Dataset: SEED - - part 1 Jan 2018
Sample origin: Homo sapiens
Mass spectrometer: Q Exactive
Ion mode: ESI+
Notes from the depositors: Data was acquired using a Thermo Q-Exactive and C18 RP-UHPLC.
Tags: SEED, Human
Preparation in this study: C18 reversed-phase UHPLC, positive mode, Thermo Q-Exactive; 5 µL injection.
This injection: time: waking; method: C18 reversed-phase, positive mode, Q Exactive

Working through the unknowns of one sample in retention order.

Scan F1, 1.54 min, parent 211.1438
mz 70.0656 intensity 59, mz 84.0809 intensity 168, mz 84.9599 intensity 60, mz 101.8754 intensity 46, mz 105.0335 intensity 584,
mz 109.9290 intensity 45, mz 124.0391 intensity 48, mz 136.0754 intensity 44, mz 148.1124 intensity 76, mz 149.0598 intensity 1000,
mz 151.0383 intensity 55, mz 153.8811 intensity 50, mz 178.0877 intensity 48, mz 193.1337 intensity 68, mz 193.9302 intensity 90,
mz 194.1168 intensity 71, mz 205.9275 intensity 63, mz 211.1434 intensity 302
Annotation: Ion formula C11H19N2O2+; adduct and structure open.

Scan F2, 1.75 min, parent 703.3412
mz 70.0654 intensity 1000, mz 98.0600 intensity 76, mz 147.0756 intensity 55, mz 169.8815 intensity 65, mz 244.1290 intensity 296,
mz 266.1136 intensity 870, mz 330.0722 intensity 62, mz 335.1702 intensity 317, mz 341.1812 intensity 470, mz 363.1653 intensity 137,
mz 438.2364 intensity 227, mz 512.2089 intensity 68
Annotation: Small ions: 147.0756 C5H11N2O3+, 98.0600 C5H8NO+, 70.0654 C4H8N+. Formula: undetermined. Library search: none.

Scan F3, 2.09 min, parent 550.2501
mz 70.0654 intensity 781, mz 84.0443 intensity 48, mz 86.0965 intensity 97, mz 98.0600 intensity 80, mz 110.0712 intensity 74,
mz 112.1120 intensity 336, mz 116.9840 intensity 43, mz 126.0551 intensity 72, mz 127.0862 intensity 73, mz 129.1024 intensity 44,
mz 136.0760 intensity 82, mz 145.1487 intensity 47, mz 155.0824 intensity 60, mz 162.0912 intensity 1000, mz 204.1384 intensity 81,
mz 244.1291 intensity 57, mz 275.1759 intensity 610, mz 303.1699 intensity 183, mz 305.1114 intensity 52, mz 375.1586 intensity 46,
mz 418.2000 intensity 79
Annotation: Small ions: 136.0760 C8H10NO+, 126.0551 C6H8NO2+, 112.1120 C7H14N+, 110.0712 C5H8N3+, 98.0600 C5H8NO+, 86.0965 C5H12N+, 70.0654 C4H8N+. Formula: undetermined. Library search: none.

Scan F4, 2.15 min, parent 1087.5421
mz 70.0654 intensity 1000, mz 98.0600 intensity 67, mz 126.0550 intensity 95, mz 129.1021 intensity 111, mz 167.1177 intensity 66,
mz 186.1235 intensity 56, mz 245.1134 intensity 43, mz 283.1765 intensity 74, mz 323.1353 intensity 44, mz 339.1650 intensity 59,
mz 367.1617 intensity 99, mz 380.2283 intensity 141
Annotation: Small ions: 129.1021 C6H13N2O+, 126.0550 C6H8NO2+, 98.0600 C5H8NO+, 70.0654 C4H8N+. Formula: undetermined. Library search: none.

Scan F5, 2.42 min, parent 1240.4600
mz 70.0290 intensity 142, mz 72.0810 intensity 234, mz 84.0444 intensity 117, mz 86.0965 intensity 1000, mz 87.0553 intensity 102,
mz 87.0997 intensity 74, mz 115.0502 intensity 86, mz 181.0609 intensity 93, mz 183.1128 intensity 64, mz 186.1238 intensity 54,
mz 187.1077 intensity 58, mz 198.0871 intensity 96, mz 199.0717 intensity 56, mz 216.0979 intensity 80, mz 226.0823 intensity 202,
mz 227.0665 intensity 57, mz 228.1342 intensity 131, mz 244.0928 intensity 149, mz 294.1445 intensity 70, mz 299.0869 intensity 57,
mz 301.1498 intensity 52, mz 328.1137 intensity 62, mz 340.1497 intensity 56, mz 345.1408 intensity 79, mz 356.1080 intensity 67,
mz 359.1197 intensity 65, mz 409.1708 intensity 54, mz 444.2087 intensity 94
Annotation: Small ions: 115.0502 C4H7N2O2+, 87.0553 C3H7N2O+, 86.0965 C5H12N+, 84.0444 C4H6NO+, 72.0810 C4H10N+, 70.0290 C3H4NO+. Formula: undetermined. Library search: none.

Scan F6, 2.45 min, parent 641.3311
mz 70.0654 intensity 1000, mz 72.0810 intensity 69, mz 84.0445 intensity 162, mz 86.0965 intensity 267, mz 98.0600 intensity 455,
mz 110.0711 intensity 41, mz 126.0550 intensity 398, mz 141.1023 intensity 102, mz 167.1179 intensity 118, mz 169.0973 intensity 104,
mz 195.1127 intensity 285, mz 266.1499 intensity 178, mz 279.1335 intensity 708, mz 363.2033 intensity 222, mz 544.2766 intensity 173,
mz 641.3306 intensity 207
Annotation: Small ions: 169.0973 C8H13N2O2+, 167.1179 C9H15N2O+, 141.1023 C7H13N2O+, 126.0550 C6H8NO2+, 98.0600 C5H8NO+, 86.0965 C5H12N+, 84.0445 C4H6NO+, 72.0810 C4H10N+, 70.0654 C4H8N+. Formula: undetermined. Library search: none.

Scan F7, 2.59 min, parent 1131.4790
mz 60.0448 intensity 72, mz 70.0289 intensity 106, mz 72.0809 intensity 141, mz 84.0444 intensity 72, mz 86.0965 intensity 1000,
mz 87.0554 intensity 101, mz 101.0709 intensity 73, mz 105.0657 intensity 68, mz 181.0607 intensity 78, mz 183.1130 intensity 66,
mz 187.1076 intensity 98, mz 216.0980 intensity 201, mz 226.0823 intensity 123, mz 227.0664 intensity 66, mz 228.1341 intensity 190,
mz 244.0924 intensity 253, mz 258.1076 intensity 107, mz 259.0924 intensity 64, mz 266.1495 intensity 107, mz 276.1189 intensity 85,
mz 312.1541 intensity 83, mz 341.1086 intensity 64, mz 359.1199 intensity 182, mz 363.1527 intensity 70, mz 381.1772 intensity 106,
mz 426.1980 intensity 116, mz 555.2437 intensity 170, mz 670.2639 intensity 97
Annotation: Small ions: 105.0657 C3H9N2O2+, 101.0709 C4H9N2O+, 87.0554 C3H7N2O+, 86.0965 C5H12N+, 84.0444 C4H6NO+, 72.0809 C4H10N+, 70.0289 C3H4NO+, 60.0448 C2H6NO+. Formula: undetermined. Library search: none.

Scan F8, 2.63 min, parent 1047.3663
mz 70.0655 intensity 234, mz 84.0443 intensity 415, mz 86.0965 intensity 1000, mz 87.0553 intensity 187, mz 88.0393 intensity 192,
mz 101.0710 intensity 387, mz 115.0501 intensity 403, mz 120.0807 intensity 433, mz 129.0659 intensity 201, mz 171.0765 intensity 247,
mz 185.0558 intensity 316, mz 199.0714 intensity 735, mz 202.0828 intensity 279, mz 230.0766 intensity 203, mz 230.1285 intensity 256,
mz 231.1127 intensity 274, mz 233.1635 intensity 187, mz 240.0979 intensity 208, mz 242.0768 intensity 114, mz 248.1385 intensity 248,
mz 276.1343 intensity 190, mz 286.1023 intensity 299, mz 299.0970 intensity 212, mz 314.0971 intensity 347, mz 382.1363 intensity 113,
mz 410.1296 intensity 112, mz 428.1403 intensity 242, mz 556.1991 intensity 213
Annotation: Small ions: 171.0765 C7H11N2O3+, 129.0659 C5H9N2O2+, 120.0807 C8H10N+, 115.0501 C4H7N2O2+, 101.0710 C4H9N2O+, 88.0393 C3H6NO2+, 87.0553 C3H7N2O+, 86.0965 C5H12N+, 84.0443 C4H6NO+, 70.0655 C4H8N+. Formula: undetermined. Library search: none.

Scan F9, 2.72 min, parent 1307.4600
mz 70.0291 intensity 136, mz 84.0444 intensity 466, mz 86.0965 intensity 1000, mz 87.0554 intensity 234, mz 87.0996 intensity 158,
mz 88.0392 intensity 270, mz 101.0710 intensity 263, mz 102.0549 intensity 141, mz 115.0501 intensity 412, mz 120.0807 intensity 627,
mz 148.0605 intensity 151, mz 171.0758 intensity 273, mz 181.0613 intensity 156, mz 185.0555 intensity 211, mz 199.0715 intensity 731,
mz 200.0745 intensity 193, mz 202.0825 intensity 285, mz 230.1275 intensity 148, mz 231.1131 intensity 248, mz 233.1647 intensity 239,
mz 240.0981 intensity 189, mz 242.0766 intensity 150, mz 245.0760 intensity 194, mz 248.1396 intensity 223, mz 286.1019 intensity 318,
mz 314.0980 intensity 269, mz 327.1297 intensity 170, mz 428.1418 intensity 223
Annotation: Small ions: 171.0758 C7H11N2O3+, 120.0807 C8H10N+, 115.0501 C4H7N2O2+, 102.0549 C4H8NO2+, 101.0710 C4H9N2O+, 88.0392 C3H6NO2+, 87.0554 C3H7N2O+, 86.0965 C5H12N+, 84.0444 C4H6NO+, 70.0291 C3H4NO+. Formula: undetermined. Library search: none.

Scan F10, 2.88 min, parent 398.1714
mz 70.0654 intensity 350 C4H8N+, mz 82.9751 intensity 44, mz 84.0445 intensity 54 C4H6NO+, mz 86.0965 intensity 166 C5H12N+, mz 110.0708 intensity 60 C5H8N3+,
mz 155.0815 intensity 184 C7H11N2O2+, mz 214.0509 intensity 279 C7H13NNaO3S+, mz 281.1294 intensity 241 C12H22N2NaO2S+, mz 308.7019 intensity 47, mz 327.1347 intensity 544 C13H24N2NaO4S+ (loss of C3H5NO),
mz 359.1999 intensity 45, mz 398.1720 intensity 1000 C16H29N3NaO5S+ precursor
Annotation: Ion formula probably C16H29N3NaO5S+.

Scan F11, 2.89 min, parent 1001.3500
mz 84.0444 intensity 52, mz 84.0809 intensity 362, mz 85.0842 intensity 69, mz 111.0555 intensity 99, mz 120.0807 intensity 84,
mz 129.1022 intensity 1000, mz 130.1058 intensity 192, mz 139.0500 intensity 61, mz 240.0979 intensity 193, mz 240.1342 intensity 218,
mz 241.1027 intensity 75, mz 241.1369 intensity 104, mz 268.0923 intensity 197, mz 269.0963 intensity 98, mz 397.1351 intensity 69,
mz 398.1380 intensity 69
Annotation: Small ions: 139.0500 C6H7N2O2+, 129.1022 C6H13N2O+, 120.0807 C8H10N+, 111.0555 C5H7N2O+, 84.0809 C5H10N+, 84.0444 C4H6NO+. Formula: undetermined. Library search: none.

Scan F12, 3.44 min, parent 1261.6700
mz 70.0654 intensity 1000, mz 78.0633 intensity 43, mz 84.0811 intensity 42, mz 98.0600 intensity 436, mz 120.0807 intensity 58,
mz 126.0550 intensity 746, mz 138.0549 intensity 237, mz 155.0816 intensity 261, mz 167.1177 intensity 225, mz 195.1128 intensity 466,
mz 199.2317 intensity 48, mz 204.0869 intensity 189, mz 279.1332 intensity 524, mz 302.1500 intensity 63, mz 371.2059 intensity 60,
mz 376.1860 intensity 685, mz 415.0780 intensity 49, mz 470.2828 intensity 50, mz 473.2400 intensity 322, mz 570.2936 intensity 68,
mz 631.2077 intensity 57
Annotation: Small ions: 155.0816 C7H11N2O2+, 138.0549 C7H8NO2+, 126.0550 C6H8NO2+, 120.0807 C8H10N+, 98.0600 C5H8NO+, 70.0654 C4H8N+. Formula: undetermined. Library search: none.

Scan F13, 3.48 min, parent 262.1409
mz 70.0654 intensity 1000 C4H8N+, mz 84.9597 intensity 41, mz 109.1007 intensity 55 C8H13+, mz 110.0713 intensity 223, mz 111.0438 intensity 318 C6H7O2+,
mz 120.0807 intensity 110 C8H10N+, mz 153.1273 intensity 104 C10H17O+, mz 163.1120 intensity 340 C11H15O+ (loss of C2H6NNaO2), mz 173.0964 intensity 68 C12H13O+ (loss of CH8NNaO2), mz 181.1223 intensity 423 C11H17O2+ (loss of C2H4NNaO),
mz 191.1065 intensity 459 C12H15O2+ (loss of CH6NNaO), mz 209.1170 intensity 85 C12H17O3+ (loss of CH4NNa), mz 227.1280 intensity 833, mz 262.1415 intensity 637 C13H21NNaO3+ precursor
Annotation: Ion formula probably C13H21NNaO3+. This ion alone may not settle the call.

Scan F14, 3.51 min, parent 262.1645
mz 70.0654 intensity 1000, mz 90.9772 intensity 45, mz 110.0717 intensity 213, mz 111.0441 intensity 94 C6H7O2+, mz 163.1121 intensity 201 C11H15O+ (loss of CH9NO4),
mz 181.1228 intensity 238 C11H17O2+ (loss of CH7NO3), mz 191.1063 intensity 407 C12H15O2+ (loss of H9NO3), mz 201.9799 intensity 47, mz 227.1279 intensity 637 C12H19O4+ (loss of H2O + NH3)
Annotation: Ion formula C12H24NO5+; adduct and structure open. A better scan would help confirm this.

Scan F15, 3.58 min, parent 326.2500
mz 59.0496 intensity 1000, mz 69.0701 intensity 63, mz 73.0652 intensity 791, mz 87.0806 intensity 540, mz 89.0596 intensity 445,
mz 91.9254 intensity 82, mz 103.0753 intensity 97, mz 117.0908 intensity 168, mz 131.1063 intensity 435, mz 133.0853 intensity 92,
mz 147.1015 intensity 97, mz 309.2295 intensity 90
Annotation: Small ions: 103.0753 C5H11O2+, 89.0596 C4H9O2+, 87.0806 C5H11O+, 73.0652 C4H9O+, 69.0701 C5H9+, 59.0496 C3H7O+. Formula: undetermined. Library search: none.

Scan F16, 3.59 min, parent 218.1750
mz 56.0499 intensity 284 C3H6N+, mz 57.0705 intensity 124 C4H9+, mz 58.0656 intensity 829 C3H8N+, mz 74.0240 intensity 149 C2H4NO2+, mz 74.0603 intensity 369 C3H8NO+,
mz 84.0450 intensity 43 C4H6NO+, mz 102.0549 intensity 1000 C4H8NO2+, mz 128.9508 intensity 144, mz 146.9613 intensity 44, mz 154.9415 intensity 47,
mz 172.1696 intensity 655 C10H22NO+ (loss of CH2O2), mz 172.9517 intensity 215, mz 176.9721 intensity 378, mz 194.9827 intensity 78, mz 200.1999 intensity 47,
mz 218.1754 intensity 307 C11H24NO3+ precursor
Annotation: [M+H]+ of C11H23NO3; best candidate, uncertain: 2-amino-4-heptoxybutanoic acid, CCCCCCCOCCC(N)C(=O)O. Likely class: Carboxylic acids and derivatives.
Structure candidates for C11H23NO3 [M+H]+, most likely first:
- 2-amino-4-heptoxybutanoic acid, CCCCCCCOCCC(N)C(=O)O 64%
- none of these 36%

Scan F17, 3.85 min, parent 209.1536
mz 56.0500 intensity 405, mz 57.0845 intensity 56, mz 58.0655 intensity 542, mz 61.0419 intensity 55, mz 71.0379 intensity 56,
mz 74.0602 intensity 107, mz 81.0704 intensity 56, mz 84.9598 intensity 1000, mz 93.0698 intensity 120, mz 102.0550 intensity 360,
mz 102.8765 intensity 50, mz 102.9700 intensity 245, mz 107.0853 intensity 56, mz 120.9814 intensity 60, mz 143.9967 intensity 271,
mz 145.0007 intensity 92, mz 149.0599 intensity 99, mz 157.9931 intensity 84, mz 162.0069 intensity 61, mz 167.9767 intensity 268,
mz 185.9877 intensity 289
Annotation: Ion formula C13H21O2+; adduct and structure open. A better scan would help confirm this. Much of the strong signal is not assigned to this ion.

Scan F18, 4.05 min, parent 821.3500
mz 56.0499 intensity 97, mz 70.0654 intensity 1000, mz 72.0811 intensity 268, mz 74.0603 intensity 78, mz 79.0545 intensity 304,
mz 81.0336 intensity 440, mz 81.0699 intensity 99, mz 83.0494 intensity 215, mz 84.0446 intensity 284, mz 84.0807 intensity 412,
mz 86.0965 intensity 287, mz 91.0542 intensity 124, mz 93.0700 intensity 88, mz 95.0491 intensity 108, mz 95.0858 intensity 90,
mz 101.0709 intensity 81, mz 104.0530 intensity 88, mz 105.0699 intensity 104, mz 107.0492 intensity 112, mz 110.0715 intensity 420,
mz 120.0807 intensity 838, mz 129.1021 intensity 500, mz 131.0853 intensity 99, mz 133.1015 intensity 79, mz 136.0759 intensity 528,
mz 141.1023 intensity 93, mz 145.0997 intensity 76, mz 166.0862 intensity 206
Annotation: Small ions: 141.1023 C7H13N2O+, 136.0759 C8H10NO+, 133.1015 C10H13+, 131.0853 C10H11+, 129.1021 C6H13N2O+, 120.0807 C8H10N+, 107.0492 C7H7O+, 105.0699 C8H9+, 101.0709 C4H9N2O+, 95.0858 C7H11+, 95.0491 C6H7O+, 93.0700 C7H9+, 91.0542 C7H7+, 86.0965 C5H12N+, 84.0807 C5H10N+, 84.0446 C4H6NO+, 83.0494 C5H7O+, 81.0699 C6H9+, 81.0336 C5H5O+, 79.0545 C6H7+, 74.0603 C3H8NO+, 72.0811 C4H10N+, 70.0654 C4H8N+, 56.0499 C3H6N+. Formula: undetermined. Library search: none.

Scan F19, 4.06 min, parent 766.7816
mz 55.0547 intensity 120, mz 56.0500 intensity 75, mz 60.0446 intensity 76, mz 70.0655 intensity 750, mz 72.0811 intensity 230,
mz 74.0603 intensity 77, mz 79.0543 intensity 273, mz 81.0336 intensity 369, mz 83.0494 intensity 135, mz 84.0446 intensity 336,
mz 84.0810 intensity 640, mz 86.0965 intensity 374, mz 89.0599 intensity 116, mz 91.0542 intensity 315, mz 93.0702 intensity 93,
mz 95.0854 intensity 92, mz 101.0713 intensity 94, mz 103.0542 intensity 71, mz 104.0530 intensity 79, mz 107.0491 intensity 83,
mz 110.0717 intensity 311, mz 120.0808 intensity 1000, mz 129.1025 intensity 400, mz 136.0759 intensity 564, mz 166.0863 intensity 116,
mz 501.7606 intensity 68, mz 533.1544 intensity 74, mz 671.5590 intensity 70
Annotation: Small ions: 136.0759 C8H10NO+, 129.1025 C6H13N2O+, 120.0808 C8H10N+, 107.0491 C7H7O+, 103.0542 C8H7+, 101.0713 C4H9N2O+, 95.0854 C7H11+, 93.0702 C7H9+, 91.0542 C7H7+, 89.0599 C4H9O2+, 86.0965 C5H12N+, 84.0810 C5H10N+, 84.0446 C4H6NO+, 83.0494 C5H7O+, 81.0336 C5H5O+, 79.0543 C6H7+, 74.0603 C3H8NO+, 72.0811 C4H10N+, 70.0655 C4H8N+, 60.0446 C2H6NO+, 56.0500 C3H6N+, 55.0547 C4H7+. Formula: undetermined. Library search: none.
